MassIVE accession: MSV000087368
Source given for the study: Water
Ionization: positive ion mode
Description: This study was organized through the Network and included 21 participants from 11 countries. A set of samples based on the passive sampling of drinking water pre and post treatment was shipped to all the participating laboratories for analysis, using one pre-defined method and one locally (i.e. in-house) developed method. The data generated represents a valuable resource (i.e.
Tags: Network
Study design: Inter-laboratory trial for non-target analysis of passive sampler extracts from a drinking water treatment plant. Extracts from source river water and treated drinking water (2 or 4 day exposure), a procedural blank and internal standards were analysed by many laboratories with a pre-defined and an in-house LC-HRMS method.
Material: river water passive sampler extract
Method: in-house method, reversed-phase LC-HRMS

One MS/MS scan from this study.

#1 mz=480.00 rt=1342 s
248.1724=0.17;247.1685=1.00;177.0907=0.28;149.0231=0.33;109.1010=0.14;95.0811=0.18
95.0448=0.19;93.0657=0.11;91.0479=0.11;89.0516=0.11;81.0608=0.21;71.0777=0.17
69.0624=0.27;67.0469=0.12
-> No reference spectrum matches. No formula scored well. By mass alone: 149.0231 C8H5O3+, 109.1010 C8H13+. Possible markers: 149.0231 (phthalate).
